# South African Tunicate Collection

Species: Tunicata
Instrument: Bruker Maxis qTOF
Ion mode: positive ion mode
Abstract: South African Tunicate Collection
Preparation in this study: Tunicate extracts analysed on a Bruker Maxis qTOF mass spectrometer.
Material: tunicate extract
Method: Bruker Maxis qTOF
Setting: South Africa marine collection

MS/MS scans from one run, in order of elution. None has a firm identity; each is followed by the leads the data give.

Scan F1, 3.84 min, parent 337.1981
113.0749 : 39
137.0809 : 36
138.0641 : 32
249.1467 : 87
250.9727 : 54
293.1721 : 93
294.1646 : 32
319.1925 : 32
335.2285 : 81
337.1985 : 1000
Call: Fragments: 293.1721 C13H21N6O2+, 249.1467 C11H17N6O+. Likely C1CN(c2nc(N3CCOCC3)nc(N3CCOCC3)n2)CCO1 (C15H24N6O3, [M+H]+). Confidence 0.71.
Possible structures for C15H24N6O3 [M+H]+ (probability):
C1CN(c2nc(N3CCOCC3)nc(N3CCOCC3)n2)CCO1 71%
other 29%

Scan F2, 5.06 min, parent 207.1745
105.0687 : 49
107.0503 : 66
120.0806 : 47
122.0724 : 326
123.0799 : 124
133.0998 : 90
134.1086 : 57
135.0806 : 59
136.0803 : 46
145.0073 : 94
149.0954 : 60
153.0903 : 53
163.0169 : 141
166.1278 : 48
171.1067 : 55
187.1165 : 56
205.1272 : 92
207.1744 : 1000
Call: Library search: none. No formula scored well. Low-mass fragments fit 107.0503 C7H7O+.

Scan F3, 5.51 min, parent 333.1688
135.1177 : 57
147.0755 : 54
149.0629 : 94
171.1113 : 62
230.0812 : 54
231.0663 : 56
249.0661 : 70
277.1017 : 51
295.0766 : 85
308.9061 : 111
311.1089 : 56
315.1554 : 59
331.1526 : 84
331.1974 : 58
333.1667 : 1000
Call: Ion formula probably C17H26NaO5+. This ion alone may not settle the call.

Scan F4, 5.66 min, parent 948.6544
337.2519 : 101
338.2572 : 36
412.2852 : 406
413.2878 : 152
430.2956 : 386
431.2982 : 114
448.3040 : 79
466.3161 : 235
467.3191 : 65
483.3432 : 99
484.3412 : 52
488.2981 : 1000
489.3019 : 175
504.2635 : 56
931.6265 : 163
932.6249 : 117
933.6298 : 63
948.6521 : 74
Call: [2M+NH4]+ of C26H43NO6; a weak lead is glycocholic acid, CC(CCC(=O)NCC(=O)O)C1CCC2C3C(O)CC4CC(O)CCC4(C)C3CC(O)C12C or something close to it. Class: Steroids and steroid derivatives. This ion alone may not settle the call. Confidence 0.53.

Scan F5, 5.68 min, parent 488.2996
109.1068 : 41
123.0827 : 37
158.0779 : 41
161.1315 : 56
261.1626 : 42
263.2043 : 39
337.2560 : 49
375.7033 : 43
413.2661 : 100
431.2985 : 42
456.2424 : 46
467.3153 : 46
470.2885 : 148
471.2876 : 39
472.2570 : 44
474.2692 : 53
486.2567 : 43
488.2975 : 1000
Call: Peaks explained: 470.2885 C26H41NNaO5+, 337.2560 C24H33O+, 158.0779 C5H13NNaO3+. [M+Na]+ of C26H43NO6; a weak lead is glycocholic acid, CC(CCC(=O)NCC(=O)O)C1CCC2C3C(O)CC4CC(O)CCC4(C)C3CC(O)C12C or something close to it.

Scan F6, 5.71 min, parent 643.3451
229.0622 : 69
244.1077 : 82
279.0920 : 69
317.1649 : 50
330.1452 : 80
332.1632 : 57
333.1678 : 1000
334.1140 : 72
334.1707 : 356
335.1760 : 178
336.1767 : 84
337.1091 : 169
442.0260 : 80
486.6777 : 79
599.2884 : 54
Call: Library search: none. Ranked ion formulas (unconfirmed): C29H56O13P+ (89% of fragment height).

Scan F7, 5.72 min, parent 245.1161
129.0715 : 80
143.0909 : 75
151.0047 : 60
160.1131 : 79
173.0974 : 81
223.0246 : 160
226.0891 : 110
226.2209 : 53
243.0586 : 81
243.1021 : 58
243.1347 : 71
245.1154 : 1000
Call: Ion formula probably C13H18NaO3+. This scan alone may not settle the call.

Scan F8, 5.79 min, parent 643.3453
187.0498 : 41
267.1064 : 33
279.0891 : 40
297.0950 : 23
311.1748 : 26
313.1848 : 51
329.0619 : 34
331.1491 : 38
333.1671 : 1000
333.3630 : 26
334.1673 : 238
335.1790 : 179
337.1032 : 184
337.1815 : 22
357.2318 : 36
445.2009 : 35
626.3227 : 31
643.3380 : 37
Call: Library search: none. Ranked ion formulas (unconfirmed): C31H51N2O12+ (97% of fragment height).

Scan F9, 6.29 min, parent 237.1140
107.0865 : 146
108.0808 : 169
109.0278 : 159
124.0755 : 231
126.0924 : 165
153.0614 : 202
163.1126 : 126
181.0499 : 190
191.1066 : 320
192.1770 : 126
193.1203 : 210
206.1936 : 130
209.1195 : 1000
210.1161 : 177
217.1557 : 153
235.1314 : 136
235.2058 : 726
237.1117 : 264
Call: Ion formula probably C13H17O4+. This scan alone may not settle the call.

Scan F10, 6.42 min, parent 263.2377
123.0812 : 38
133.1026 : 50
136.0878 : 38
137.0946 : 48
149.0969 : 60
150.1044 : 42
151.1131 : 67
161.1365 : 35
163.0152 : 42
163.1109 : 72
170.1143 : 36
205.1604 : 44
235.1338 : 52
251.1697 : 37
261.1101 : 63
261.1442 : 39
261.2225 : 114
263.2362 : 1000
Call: Ion formula probably C18H31O+.

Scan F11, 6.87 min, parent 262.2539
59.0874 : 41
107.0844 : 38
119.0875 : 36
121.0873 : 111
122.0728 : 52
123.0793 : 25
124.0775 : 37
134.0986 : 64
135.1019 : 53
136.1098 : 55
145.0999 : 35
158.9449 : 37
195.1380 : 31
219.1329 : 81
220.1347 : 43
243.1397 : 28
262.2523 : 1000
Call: Ion formula probably C18H32N+. This scan alone may not settle the call.

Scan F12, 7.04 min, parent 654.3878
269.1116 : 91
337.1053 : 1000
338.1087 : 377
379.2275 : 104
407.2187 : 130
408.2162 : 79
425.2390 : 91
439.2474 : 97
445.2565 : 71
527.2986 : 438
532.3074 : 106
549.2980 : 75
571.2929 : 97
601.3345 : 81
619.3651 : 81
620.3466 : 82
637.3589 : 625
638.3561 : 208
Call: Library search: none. No formula scored well.

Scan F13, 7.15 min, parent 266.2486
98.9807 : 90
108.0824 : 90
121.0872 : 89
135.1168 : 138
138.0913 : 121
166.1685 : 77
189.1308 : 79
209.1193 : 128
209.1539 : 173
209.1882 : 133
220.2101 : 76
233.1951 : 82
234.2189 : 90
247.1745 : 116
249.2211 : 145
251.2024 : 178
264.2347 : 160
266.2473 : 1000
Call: Ion formula probably C17H32NO+. This scan alone may not settle the call.

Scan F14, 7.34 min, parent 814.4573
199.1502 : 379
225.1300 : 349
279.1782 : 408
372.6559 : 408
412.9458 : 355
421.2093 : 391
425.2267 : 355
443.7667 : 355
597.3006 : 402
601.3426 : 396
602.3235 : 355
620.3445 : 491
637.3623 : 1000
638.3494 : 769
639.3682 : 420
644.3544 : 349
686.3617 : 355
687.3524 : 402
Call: Ion formula probably C41H68NO15+. Confidence 0.66.

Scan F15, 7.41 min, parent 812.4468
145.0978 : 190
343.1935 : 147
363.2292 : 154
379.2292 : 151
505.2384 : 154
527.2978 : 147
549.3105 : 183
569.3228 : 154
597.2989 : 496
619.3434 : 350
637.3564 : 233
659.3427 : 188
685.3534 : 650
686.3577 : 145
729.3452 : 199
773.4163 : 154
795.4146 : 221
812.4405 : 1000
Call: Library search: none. No formula scored well.
